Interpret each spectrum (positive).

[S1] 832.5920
335.237; 10.2% <C24H31O+> / 353.247; 32.3% <C24H33O2+> / 355.263; 15.0% <C24H35O2+> / 371.258; 100.0% <C24H35O3+> / 372.261; 5.2% / 373.272; 9.6% / 389.268; 5.7% <C24H37O4+> / 424.305; 47.8% <C24H42NO5+>
-> Best ion formula, uncertain: C48H82NO10+. Confidence 0.57. Elutes at 6.0 min.

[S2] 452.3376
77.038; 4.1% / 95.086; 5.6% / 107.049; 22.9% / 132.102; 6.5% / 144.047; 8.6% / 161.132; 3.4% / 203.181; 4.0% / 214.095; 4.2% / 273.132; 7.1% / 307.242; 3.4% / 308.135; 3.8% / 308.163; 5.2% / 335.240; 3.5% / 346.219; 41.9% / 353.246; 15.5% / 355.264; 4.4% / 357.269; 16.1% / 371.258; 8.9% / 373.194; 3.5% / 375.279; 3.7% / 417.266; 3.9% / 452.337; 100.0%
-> Low-mass fragments fit 161.132 C12H17+, 107.049 C7H7O+, 95.086 C7H11+, 77.038 C6H5+. Elutes at 6.0 min.

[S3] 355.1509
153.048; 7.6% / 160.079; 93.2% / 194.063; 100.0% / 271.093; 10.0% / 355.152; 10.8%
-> Tentative formulas, best first: C17H27N2O2S2+ (91% of fragment height). Elutes at 5.7 min.

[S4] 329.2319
81.070; 13.2% <C6H9+> / 93.070; 9.0% <C7H9+> / 95.086; 14.9% <C7H11+> / 98.985; 100.0% / 105.070; 8.7% <C8H9+> / 107.086; 14.1% <C8H11+> / 119.085; 9.1% <C9H11+> / 121.101; 12.6% <C9H13+> / 125.096; 43.8% <C8H13O+> / 133.101; 10.8% <C10H13+> / 145.101; 11.1% <C11H13+> / 147.117; 7.4% <C11H15+> / 159.117; 8.1% <C12H15+> / 174.992; 12.7% / 235.169; 8.3% <C15H23O2+ loss of C3H10O3> / 247.130; 7.5% / 257.190; 12.6% <C18H25O+ loss of H8O4> / 268.264; 7.7% / 275.200; 86.8% <C18H27O2+ loss of 3 H2O> / 288.156; 10.7% / 293.211; 47.7% <C18H29O3+ loss of 2 H2O> / 311.221; 14.8% <C18H31O4+ loss of H2O>
-> Ion formula C18H33O5+; adduct and structure open. Confidence 0.98. Elutes at 5.9 min.

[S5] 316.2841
88.076; 100.0% <C4H10NO+> / 106.087; 22.5% <C4H12NO2+> / 255.232; 53.6% <C16H31O2+ loss of C2H7NO> / 316.285; 45.4% <C18H38NO3+ precursor>
-> C18H38NO3+; most likely C18H37NO3 as [M+H]+. No structure assigned. Confidence 0.97. Elutes at 6.0 min.
Chance of each structure for C18H37NO3 [M+H]+: N,N-bis(2-hydroxyethyl)tetradecanamide, CCCCCCCCCCCCCC(=O)N(CCO)CCO 30%; not listed 70%

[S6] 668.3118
81.034; 11.2% <C5H5O+> / 85.029; 7.1% <C4H5O2+> / 85.065; 7.6% <C5H9O+> / 97.029; 11.3% <C5H5O2+> / 103.039; 17.3% <C4H7O3+> / 109.029; 47.9% <C6H5O2+> / 127.039; 100.0% <C6H7O3+> / 145.050; 5.1% <C6H9O4+> / 169.049; 36.0% <C8H9O4+> / 187.060; 30.0% <C8H11O5+> / 197.081; 6.3% <C10H13O4+> / 215.091; 8.1% <C10H15O5+> / 257.102; 29.1% <C12H17O6+> / 262.180; 5.4% <C16H24NO2+> / 271.117; 13.9% <C13H19O6+> / 285.132; 6.2% <C14H21O6+> / 289.128; 5.1% <C13H21O7+> / 331.137; 5.3% / 345.152; 8.8% / 355.263; 44.2% <C24H35O2+> / 373.273; 22.9% <C24H37O3+> / 426.321; 5.8% <C24H44NO5+>
-> Best ion formula, uncertain: C29H50NO16+. Confidence 0.80. Elutes at 6.0 min.

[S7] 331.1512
98.985; 28.6% / 111.044; 6.2% <C6H7O2+> / 176.989; 4.4% / 177.125; 5.8% <C10H18NaO+> / 221.115; 100.0% <C11H18NaO3+> / 331.151; 36.6% <C17H24NaO5+ precursor>
-> Best ion formula, uncertain: C17H24NaO5+. Confidence 0.70. Elutes at 5.8 min.

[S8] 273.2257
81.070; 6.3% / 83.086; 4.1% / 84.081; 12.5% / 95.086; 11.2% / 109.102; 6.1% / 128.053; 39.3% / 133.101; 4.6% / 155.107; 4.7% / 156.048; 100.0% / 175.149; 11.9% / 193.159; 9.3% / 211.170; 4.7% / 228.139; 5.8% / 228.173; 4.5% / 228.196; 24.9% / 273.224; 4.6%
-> No annotation. Elutes at 5.8 min.

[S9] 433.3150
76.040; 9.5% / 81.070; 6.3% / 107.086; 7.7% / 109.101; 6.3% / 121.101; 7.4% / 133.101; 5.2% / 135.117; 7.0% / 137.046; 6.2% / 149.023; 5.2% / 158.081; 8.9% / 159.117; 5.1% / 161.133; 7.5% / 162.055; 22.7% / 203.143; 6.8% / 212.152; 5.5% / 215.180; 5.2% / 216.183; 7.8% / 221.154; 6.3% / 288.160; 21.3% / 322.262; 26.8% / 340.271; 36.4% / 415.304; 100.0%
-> Tentative formulas, best first: C22H42N4NaO3+ (93% of fragment height). Losses from the precursor: H2O to 415.304. Low-mass fragments fit 161.133 C12H17+, 159.117 C12H15+, 158.081 C7H12NO3+, 137.046 C5H5N4O+, 135.117 C10H15+, 133.101 C10H13+, 121.101 C9H13+, 109.101 C8H13+, 107.086 C8H11+, 81.070 C6H9+, 76.040 C2H6NO2+. Elutes at 6.2 min.

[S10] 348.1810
95.086; 13.7% <C7H11+> / 107.086; 11.8% <C8H11+> / 109.102; 37.8% <C8H13+> / 113.096; 18.8% <C7H13O+> / 120.045; 100.0% <C7H6NO+> / 121.101; 12.8% <C9H13+> / 133.102; 10.7% <C10H13+> / 138.055; 81.7% <C7H8NO2+> / 139.112; 10.0% <C9H15O+> / 147.117; 9.4% <C11H15+> / 151.112; 15.6% <C10H15O+> / 165.127; 13.0% <C11H17O+> / 169.122; 33.0% <C10H17O2+> / 185.117; 9.3% <C10H17O3+> / 188.034; 10.0% <C10H6NO3+> / 193.122; 30.7% <C12H17O2+> / 211.133; 21.0% <C12H19O3+> / 229.143; 17.7% <C12H21O4+> / 277.216; 33.0% / 295.227; 73.3% / 312.160; 32.4% <C19H22NO3+ loss of 2 H2O> / 330.170; 28.6% <C19H24NO4+ loss of H2O>
-> Best ion formula, uncertain: C19H26NO5+. Confidence 0.83. Elutes at 6.1 min.
Chance of each structure for C19H25NO5 [M+H]+: Nigrosporapyrone C, CC1C=CC2CC(O)CCC2C1c1cc(NCCO)c(C=O)c(=O)o1 7%; CC1=CC(OC(=O)c2ccc(N)cc2)C2OC1(OCCO)CC2(C)C 7%; Nigrosporapyrone B, CC1C=CC2C(O)CCCC2C1c1cc(NCCO)c(C=O)c(=O)o1 6%; not listed 80%

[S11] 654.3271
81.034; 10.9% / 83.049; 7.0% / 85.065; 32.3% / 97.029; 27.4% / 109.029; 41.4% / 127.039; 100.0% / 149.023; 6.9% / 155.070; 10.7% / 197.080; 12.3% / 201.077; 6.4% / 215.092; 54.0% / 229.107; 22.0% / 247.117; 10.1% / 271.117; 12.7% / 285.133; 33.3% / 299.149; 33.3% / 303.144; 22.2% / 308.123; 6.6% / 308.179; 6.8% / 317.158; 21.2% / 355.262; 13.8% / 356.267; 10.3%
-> Low-mass fragments fit 155.070 C8H11O3+, 127.039 C6H7O3+, 109.029 C6H5O2+, 97.029 C5H5O2+, 85.065 C5H9O+, 83.049 C5H7O+, 81.034 C5H5O+. Elutes at 6.0 min.

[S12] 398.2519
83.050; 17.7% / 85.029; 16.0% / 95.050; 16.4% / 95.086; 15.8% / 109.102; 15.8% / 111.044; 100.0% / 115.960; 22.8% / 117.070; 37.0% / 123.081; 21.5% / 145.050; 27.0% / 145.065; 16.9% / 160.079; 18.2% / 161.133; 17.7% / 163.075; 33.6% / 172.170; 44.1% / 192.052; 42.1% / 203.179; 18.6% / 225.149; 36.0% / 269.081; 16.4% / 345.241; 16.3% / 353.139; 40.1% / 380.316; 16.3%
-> Low-mass fragments fit 172.170 C10H22NO+, 161.133 C12H17+, 123.081 C8H11O+, 117.070 C9H9+, 111.044 C6H7O2+, 109.102 C8H13+, 95.086 C7H11+, 95.050 C6H7O+, 85.029 C4H5O2+. Elutes at 5.9 min.

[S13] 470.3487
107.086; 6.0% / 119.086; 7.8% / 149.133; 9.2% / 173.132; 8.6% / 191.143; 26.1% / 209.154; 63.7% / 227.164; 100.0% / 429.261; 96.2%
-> Low-mass fragments fit 173.132 C13H17+, 149.133 C11H17+, 119.086 C9H11+, 107.086 C8H11+. Elutes at 5.7 min.

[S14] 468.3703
81.071; 7.9% <C6H9+> / 88.076; 6.3% / 95.086; 4.7% <C7H11+> / 107.086; 4.7% <C8H11+> / 109.101; 81.8% <C8H13+> / 127.112; 9.7% <C8H15O+> / 133.102; 4.2% <C10H13+> / 145.101; 5.1% <C11H13+> / 159.117; 5.0% <C12H15+> / 161.133; 4.5% <C12H17+> / 251.180; 4.3% <C19H23+> / 253.196; 6.7% <C19H25+> / 267.175; 7.6% / 269.190; 7.5% / 271.206; 5.7% / 297.221; 8.9% / 353.248; 16.2% / 355.263; 4.8% <C24H35O2+> / 371.258; 40.0% / 379.299; 40.9% <C27H39O+ loss of H11NO4> / 397.310; 100.0% <C27H41O2+ loss of H9NO3> / 415.321; 51.5% <C27H43O3+ loss of 2 H2O + NH3>
-> C27H50NO5+; most likely C27H46O5 as [M+NH4]+. No structure assigned. Confidence 0.89. Elutes at 6.0 min.

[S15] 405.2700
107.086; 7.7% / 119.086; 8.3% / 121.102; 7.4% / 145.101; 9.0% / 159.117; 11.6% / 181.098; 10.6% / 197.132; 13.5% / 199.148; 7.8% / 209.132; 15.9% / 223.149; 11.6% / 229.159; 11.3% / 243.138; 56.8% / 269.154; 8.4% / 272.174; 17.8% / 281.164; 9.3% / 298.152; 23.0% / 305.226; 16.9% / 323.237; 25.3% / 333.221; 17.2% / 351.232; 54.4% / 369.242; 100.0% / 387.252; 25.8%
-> Low-mass fragments fit 159.117 C12H15+, 145.101 C11H13+, 121.102 C9H13+, 119.086 C9H11+, 107.086 C8H11+. Elutes at 5.8 min.

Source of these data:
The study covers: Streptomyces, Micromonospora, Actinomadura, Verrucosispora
Mass spectrometer: Q Exactive
Strain: PTE-049
Extract: ethyl acetate
Time: 7 days
Medium: medium A1
Method: Q Exactive, C18, positive mode
Material: bacterial culture crude extract
Project: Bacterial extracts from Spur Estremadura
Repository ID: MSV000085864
